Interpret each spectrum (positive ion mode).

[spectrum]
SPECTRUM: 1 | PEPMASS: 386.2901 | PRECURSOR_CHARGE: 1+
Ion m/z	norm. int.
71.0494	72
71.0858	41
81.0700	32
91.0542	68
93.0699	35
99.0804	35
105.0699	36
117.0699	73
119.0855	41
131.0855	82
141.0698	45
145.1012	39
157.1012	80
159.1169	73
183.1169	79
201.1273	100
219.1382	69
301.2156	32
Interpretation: Best ion formula, uncertain: C21H40NO5+. This scan alone may not settle the call. (p = 0.62). Observed at 3.6 min.
Annotated peaks: 71.0494 C4H7O+ | 71.0858 C5H11+ | 81.0700 C6H9+ | 91.0542 C7H7+ | 93.0699 C7H9+ | 99.0804 C6H11O+ | 105.0699 C8H9+ | 117.0699 C9H9+ | 119.0855 C9H11+ | 131.0855 C10H11+ | 141.0698 C11H9+ | 145.1012 C11H13+ | 157.1012 C12H13+ | 159.1169 C12H15+ | 183.1169 C14H15+ | 201.1273 C14H17O+ | 301.2156 C20H29O2+ (CH11NO3 lost)

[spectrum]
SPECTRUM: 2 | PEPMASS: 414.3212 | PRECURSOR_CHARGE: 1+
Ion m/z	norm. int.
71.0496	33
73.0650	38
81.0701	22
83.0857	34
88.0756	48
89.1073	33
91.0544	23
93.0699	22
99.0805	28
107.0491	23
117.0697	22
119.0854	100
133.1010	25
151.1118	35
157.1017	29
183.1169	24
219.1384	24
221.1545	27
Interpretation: Best ion formula, uncertain: C23H44NO5+. (p = 0.80). Observed at 3.6 min.
Annotated peaks: 71.0496 C4H7O+ | 73.0650 C4H9O+ | 81.0701 C6H9+ | 83.0857 C6H11+ | 88.0756 C4H10NO+ | 91.0544 C7H7+ | 93.0699 C7H9+ | 99.0805 C6H11O+ | 107.0491 C7H7O+ | 117.0697 C9H9+ | 119.0854 C9H11+ | 133.1010 C10H13+ | 151.1118 C10H15O+ | 157.1017 C12H13+ | 183.1169 C14H15+ | 219.1384 C14H19O2+ | 221.1545 C14H21O2+
Possible structures for C23H40O5 [M+NH4]+ (probability): Pimilprost, CCCCC(C)CC(O)C=CC1C(O)CC2CC(CCOCC(=O)OC)CC21 25% | Pgf2alpha isopropyl ester, CCCCCC(O)C=CC1C(O)CC(O)C1CC=CCCCC(=O)OC(C)C 6% | CCCCCC(=O)CCC1C(O)CC(O)C1CC=CCCCC(=O)OC(C)C 4% | not listed 65%

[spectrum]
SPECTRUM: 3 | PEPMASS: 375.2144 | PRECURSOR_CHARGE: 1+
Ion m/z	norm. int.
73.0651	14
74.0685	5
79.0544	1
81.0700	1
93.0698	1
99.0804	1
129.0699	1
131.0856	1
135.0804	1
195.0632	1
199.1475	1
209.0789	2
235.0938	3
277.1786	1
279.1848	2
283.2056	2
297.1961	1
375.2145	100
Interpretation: Best ion formula, uncertain: C20H32NaO5+. (p = 0.68). Observed at 3.6 min.
Annotated peaks: 73.0651 C4H9O+ | 79.0544 C6H7+ | 81.0700 C6H9+ | 93.0698 C7H9+ | 99.0804 C6H11O+ | 129.0699 C10H9+ | 131.0856 C10H11+ | 135.0804 C9H11O+ | 195.0632 C8H12NaO4+ | 199.1475 C15H19+ | 209.0789 C9H14NaO4+ | 235.0938 C11H16NaO4+ | 283.2056 C20H27O+ (H5NaO4 lost) | 375.2145 precursor
Possible structures for C20H32O5 [M+Na]+ (probability): Thromboxane A2, CCCCCC(O)C=CC1OC2CC(O2)C1CC=CCCCC(=O)O 25% | PGI2, CCCCCC(O)C=CC1C(O)CC2OC(=CCCCC(=O)O)CC21 7% | CCCCCC(O)C=CC1C(O)CC2OCC(=CCCCC(=O)O)C21 4% | not listed 64%

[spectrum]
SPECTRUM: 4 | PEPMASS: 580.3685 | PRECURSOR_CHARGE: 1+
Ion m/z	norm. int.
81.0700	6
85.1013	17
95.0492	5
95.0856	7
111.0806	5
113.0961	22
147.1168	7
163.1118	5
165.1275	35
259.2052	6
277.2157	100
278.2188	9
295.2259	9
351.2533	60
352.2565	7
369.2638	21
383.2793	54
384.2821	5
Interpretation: Small ions: 147.1168 C11H15+, 95.0856 C7H11+, 85.1013 C6H13+, 81.0700 C6H9+. Observed at 3.7 min.

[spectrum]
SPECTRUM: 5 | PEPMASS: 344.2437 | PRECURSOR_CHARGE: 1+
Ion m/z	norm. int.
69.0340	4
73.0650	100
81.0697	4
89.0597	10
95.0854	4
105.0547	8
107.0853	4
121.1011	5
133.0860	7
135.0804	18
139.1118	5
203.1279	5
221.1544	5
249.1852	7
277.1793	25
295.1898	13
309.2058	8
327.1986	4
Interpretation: Best ion formula, uncertain: C18H34NO5+. (p = 0.72). Observed at 3.7 min.
Annotated peaks: 73.0650 C4H9O+ | 105.0547 C4H9O3+ | 107.0853 C8H11+ | 121.1011 C9H13+ | 135.0804 C9H11O+ | 139.1118 C9H15O+ | 203.1279 C10H19O4+ | 249.1852 C16H25O2+ (C2H9NO3 lost) | 277.1793 C17H25O3+ (CH9NO2 lost) | 295.1898 C17H27O4+ (CH7NO lost) | 309.2058 C18H29O4+ (H2O + NH3 lost)

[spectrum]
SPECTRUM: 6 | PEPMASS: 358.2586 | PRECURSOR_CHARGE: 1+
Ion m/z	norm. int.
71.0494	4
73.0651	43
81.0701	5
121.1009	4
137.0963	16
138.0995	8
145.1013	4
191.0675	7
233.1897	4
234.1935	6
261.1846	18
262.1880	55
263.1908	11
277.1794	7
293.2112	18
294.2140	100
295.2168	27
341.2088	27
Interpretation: Best ion formula, uncertain: C19H36NO5+. Much of the strong signal is not assigned to this ion. Observed at 3.7 min.

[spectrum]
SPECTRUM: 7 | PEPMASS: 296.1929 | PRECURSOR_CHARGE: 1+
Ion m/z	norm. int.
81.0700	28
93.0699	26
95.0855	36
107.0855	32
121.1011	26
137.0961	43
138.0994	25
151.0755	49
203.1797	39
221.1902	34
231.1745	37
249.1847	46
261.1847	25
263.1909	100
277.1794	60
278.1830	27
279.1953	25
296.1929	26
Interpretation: Small ions: 95.0855 C7H11+, 93.0699 C7H9+, 81.0700 C6H9+. Observed at 3.7 min.

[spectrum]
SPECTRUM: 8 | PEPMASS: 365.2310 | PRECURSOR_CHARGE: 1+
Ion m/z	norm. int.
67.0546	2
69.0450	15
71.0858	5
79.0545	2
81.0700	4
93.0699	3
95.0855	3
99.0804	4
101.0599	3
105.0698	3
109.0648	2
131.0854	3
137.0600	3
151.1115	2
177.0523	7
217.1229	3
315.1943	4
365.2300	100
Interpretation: Ion formula C21H33O5+; adduct and structure open. (p = 0.99). Observed at 3.7 min.
Annotated peaks: 67.0546 C5H7+ | 71.0858 C5H11+ | 79.0545 C6H7+ | 81.0700 C6H9+ | 93.0699 C7H9+ | 95.0855 C7H11+ | 99.0804 C6H11O+ | 101.0599 C5H9O2+ | 105.0698 C8H9+ | 109.0648 C7H9O+ | 131.0854 C10H11+ | 137.0600 C8H9O2+ | 151.1115 C10H15O+ | 217.1229 C14H17O2+ | 315.1943 C20H27O3+ (CH6O2 lost) | 365.2300 precursor

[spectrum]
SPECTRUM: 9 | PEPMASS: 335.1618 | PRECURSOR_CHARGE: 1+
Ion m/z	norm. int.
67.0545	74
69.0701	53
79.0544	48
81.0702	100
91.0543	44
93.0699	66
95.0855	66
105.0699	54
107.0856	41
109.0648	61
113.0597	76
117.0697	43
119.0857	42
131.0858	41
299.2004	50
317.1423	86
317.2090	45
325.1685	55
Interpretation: Small ions: 131.0858 C10H11+, 119.0857 C9H11+, 117.0697 C9H9+, 107.0856 C8H11+, 105.0699 C8H9+, 95.0855 C7H11+, 93.0699 C7H9+, 91.0543 C7H7+, 81.0702 C6H9+, 79.0544 C6H7+, 69.0701 C5H9+, 67.0545 C5H7+. Commonly read as 91.0543 (benzyl or tropylium), though other structures fit. Observed at 3.8 min.

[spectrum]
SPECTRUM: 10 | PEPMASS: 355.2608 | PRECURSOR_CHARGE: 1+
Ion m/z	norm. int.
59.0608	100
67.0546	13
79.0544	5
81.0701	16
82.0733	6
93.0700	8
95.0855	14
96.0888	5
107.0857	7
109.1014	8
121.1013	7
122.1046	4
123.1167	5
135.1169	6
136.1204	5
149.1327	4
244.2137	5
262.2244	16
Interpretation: Ion formula C24H35O2+; adduct and structure open. This scan alone may not settle the call. Much of the strong signal is not assigned to this ion. Observed at 3.8 min.

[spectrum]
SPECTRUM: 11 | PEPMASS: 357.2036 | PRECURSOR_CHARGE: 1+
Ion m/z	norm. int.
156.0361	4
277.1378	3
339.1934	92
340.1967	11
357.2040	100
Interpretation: C20H30NaO4+; most likely C20H30O4 as [M+Na]+. No structure assigned. (p = 0.74). Observed at 3.8 min.
Annotated peaks: 339.1934 C20H28NaO3+ (H2O lost) | 357.2040 precursor

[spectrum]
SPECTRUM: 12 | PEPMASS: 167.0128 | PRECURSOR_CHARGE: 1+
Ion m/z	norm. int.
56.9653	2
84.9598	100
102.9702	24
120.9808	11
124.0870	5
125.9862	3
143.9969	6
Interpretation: Likely inorganic or metal-containing ion. (p = 0.80). Observed at 3.8 min.

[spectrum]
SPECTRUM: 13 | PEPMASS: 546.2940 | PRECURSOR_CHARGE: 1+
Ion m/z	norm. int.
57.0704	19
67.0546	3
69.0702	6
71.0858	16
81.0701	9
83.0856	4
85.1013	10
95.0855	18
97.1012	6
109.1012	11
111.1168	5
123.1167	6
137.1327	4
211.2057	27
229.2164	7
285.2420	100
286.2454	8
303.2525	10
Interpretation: Tentatively the lipid SQMG 14:0 (C23H44O11S, [M+NH4]+). (p = 0.65). Observed at 3.8 min.
Annotated peaks: 57.0704 C4H9+ | 69.0702 C5H9+ | 71.0858 C5H11+ | 81.0701 C6H9+ | 83.0856 C6H11+ | 85.1013 C6H13+ | 95.0855 C7H11+ | 97.1012 C7H13+ | 109.1012 C8H13+ | 111.1168 C8H15+ | 123.1167 C9H15+ | 137.1327 C10H17+ | 211.2057 C14H27O+ | 229.2164 C14H29O2+ | 285.2420 C17H33O3+ | 303.2525 C17H35O4+

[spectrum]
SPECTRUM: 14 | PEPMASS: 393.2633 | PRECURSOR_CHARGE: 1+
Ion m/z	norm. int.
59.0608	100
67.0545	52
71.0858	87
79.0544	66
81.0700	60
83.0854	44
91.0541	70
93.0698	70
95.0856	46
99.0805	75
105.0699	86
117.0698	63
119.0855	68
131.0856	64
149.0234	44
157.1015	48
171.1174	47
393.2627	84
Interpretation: Ion formula C23H37O5+; adduct and structure open. (p = 0.99). Observed at 3.8 min.
Annotated peaks: 67.0545 C5H7+ | 71.0858 C5H11+ | 79.0544 C6H7+ | 81.0700 C6H9+ | 83.0854 C6H11+ | 91.0541 C7H7+ | 93.0698 C7H9+ | 95.0856 C7H11+ | 99.0805 C6H11O+ | 105.0699 C8H9+ | 117.0698 C9H9+ | 119.0855 C9H11+ | 131.0856 C10H11+ | 149.0234 C8H5O3+ | 157.1015 C12H13+ | 171.1174 C13H15+ | 393.2627 precursor

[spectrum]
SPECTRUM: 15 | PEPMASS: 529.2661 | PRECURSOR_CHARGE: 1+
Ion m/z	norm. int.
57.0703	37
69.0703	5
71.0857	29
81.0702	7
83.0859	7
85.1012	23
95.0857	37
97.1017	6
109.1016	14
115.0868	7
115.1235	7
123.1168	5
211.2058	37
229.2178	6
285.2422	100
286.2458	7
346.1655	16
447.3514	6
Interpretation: Tentatively the lipid SQMG 14:0 (C23H44O11S, [M+H]+). (p = 0.56). Observed at 3.9 min.
Annotated peaks: 57.0703 C4H9+ | 69.0703 C5H9+ | 71.0857 C5H11+ | 81.0702 C6H9+ | 83.0859 C6H11+ | 85.1012 C6H13+ | 95.0857 C7H11+ | 97.1017 C7H13+ | 109.1016 C8H13+ | 123.1168 C9H15+ | 211.2058 C14H27O+ | 229.2178 C14H29O2+ | 285.2422 C17H33O3+

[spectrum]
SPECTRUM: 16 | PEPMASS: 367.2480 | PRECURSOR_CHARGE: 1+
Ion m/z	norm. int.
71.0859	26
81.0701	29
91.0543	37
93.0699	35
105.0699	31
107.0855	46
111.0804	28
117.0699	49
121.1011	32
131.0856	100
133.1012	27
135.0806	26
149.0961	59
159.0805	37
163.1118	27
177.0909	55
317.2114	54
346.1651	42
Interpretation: C21H35O5+; most likely C21H34O5 as [M+H]+. No structure assigned. (p = 0.84). Observed at 3.9 min.
Annotated peaks: 71.0859 C5H11+ | 81.0701 C6H9+ | 91.0543 C7H7+ | 93.0699 C7H9+ | 105.0699 C8H9+ | 107.0855 C8H11+ | 111.0804 C7H11O+ | 117.0699 C9H9+ | 121.1011 C9H13+ | 131.0856 C10H11+ | 133.1012 C10H13+ | 135.0806 C9H11O+ | 149.0961 C10H13O+ | 159.0805 C11H11O+ | 163.1118 C11H15O+ | 177.0909 C11H13O2+ | 317.2114 C20H29O3+ (CH6O2 lost)

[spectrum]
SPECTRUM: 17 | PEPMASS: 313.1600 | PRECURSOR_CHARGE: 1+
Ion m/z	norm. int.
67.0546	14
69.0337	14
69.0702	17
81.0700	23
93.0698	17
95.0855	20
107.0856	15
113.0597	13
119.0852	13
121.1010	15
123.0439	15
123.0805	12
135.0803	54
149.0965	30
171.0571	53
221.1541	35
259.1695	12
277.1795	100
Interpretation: Small ions: 121.1010 C9H13+, 119.0852 C9H11+, 107.0856 C8H11+, 95.0855 C7H11+, 93.0698 C7H9+, 81.0700 C6H9+, 69.0702 C5H9+, 67.0546 C5H7+. Observed at 3.9 min.

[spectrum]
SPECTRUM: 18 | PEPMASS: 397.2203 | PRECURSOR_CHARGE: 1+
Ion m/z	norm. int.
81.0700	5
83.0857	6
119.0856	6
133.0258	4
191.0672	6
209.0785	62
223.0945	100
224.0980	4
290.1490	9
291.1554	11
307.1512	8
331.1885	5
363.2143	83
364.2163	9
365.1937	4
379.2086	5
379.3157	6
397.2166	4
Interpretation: Formula candidates: C19H34NaO7+ (86% of fragment height). Small ions: 119.0856 C9H11+, 83.0857 C6H11+. Observed at 3.9 min.

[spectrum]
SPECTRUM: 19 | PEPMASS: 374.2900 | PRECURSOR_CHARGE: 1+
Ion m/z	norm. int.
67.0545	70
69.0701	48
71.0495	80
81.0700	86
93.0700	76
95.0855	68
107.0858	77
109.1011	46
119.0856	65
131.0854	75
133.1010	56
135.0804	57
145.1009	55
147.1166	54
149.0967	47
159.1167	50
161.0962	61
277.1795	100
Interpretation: C20H40NO5+; most likely C20H36O5 as [M+NH4]+. No structure assigned. (p = 0.79). Observed at 3.9 min.
Annotated peaks: 67.0545 C5H7+ | 69.0701 C5H9+ | 71.0495 C4H7O+ | 81.0700 C6H9+ | 93.0700 C7H9+ | 95.0855 C7H11+ | 107.0858 C8H11+ | 109.1011 C8H13+ | 119.0856 C9H11+ | 131.0854 C10H11+ | 133.1010 C10H13+ | 135.0804 C9H11O+ | 145.1009 C11H13+ | 147.1166 C11H15+ | 149.0967 C10H13O+ | 159.1167 C12H15+ | 161.0962 C11H13O+

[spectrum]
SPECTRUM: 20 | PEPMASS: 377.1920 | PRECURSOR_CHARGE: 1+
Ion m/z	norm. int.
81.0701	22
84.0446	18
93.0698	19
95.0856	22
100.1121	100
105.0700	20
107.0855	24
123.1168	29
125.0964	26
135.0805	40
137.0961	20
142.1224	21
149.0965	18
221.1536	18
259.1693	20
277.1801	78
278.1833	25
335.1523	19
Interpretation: Best ion formula, uncertain: C19H30NaO6+. Another ion of the same compound would help confirm this. (p = 0.67). Observed at 3.9 min.
Annotated peaks: 81.0701 C6H9+ | 93.0698 C7H9+ | 95.0856 C7H11+ | 105.0700 C8H9+ | 107.0855 C8H11+ | 123.1168 C9H15+ | 125.0964 C8H13O+ | 135.0805 C9H11O+ | 137.0961 C9H13O+ | 149.0965 C10H13O+ | 221.1536 C14H21O2+ | 259.1693 C17H23O2+ | 277.1801 C17H25O3+

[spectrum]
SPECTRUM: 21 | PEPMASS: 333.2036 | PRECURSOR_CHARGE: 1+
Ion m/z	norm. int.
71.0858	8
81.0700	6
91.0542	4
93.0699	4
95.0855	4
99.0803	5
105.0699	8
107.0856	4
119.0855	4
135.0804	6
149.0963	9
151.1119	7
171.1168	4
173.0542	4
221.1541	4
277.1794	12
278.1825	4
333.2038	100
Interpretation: Best ion formula, uncertain: C20H29O4+. This scan alone may not settle the call. (p = 0.66). Observed at 4.0 min.
Annotated peaks: 71.0858 C5H11+ | 81.0700 C6H9+ | 91.0542 C7H7+ | 93.0699 C7H9+ | 95.0855 C7H11+ | 99.0803 C6H11O+ | 105.0699 C8H9+ | 107.0856 C8H11+ | 119.0855 C9H11+ | 135.0804 C9H11O+ | 149.0963 C10H13O+ | 151.1119 C10H15O+ | 171.1168 C13H15+ | 221.1541 C14H21O2+ | 277.1794 C17H25O3+ (C3H4O lost) | 333.2038 precursor

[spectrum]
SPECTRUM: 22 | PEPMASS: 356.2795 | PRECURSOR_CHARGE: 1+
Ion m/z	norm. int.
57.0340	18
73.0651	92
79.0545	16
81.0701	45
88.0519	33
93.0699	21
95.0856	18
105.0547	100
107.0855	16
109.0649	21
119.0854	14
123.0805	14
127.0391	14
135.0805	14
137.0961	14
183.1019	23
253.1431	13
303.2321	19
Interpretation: Best ion formula, uncertain: C20H38NO4+. (p = 0.80). Observed at 4.0 min.
Annotated peaks: 57.0340 C3H5O+ | 73.0651 C4H9O+ | 79.0545 C6H7+ | 81.0701 C6H9+ | 93.0699 C7H9+ | 95.0856 C7H11+ | 105.0547 C4H9O3+ | 107.0855 C8H11+ | 109.0649 C7H9O+ | 119.0854 C9H11+ | 123.0805 C8H11O+ | 127.0391 C6H7O3+ | 135.0805 C9H11O+ | 137.0961 C9H13O+ | 183.1019 C10H15O3+ | 303.2321 C20H31O2+ (2 H2O + NH3 lost)

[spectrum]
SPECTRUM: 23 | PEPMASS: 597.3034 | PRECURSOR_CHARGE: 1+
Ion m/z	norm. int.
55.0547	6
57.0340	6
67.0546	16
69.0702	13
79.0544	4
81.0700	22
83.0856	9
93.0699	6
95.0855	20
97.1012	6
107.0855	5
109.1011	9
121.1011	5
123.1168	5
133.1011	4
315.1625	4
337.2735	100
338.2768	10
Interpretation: Tentatively the lipid LPI 18:2 (C27H49O12P, [M+H]+). (p = 0.64). Observed at 4.0 min.
Annotated peaks: 55.0547 C4H7+ | 57.0340 C3H5O+ | 67.0546 C5H7+ | 69.0702 C5H9+ | 79.0544 C6H7+ | 81.0700 C6H9+ | 83.0856 C6H11+ | 93.0699 C7H9+ | 95.0855 C7H11+ | 97.1012 C7H13+ | 107.0855 C8H11+ | 109.1011 C8H13+ | 121.1011 C9H13+ | 123.1168 C9H15+ | 337.2735 C21H37O3+

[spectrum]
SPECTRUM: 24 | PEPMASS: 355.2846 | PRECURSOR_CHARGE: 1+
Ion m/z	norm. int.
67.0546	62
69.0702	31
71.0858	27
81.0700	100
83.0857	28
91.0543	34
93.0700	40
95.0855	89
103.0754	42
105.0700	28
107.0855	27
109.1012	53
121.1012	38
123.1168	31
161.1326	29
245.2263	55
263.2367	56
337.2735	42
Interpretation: C21H39O4+; most likely C21H38O4 as [M+H]+. No structure assigned. (p = 0.94). Observed at 4.0 min.
Annotated peaks: 67.0546 C5H7+ | 69.0702 C5H9+ | 71.0858 C5H11+ | 81.0700 C6H9+ | 83.0857 C6H11+ | 91.0543 C7H7+ | 93.0700 C7H9+ | 95.0855 C7H11+ | 103.0754 C5H11O2+ | 105.0700 C8H9+ | 107.0855 C8H11+ | 109.1012 C8H13+ | 121.1012 C9H13+ | 123.1168 C9H15+ | 161.1326 C12H17+ | 245.2263 C18H29+ | 263.2367 C18H31O+ (C3H8O3 lost) | 337.2735 C21H37O3+ (H2O lost)

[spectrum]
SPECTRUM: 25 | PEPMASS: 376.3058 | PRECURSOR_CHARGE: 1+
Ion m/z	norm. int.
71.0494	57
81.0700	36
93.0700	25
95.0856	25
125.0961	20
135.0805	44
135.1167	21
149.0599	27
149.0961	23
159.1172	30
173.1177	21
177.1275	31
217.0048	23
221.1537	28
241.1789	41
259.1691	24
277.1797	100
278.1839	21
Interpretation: C20H42NO5+; most likely C20H38O5 as [M+NH4]+. No structure assigned. This scan alone may not settle the call. (p = 0.83). Observed at 4.0 min.
Annotated peaks: 71.0494 C4H7O+ | 81.0700 C6H9+ | 93.0700 C7H9+ | 95.0856 C7H11+ | 125.0961 C8H13O+ | 135.0805 C9H11O+ | 135.1167 C10H15+ | 149.0599 C9H9O2+ | 149.0961 C10H13O+ | 159.1172 C12H15+ | 173.1177 C9H17O3+ | 177.1275 C12H17O+

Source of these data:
Source given for the study: environmental samples
Instrument: Q Exactive
Preparation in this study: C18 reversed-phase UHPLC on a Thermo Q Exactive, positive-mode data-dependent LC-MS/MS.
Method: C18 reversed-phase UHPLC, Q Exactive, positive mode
Study: EMP 500 Metabolomics
Accession: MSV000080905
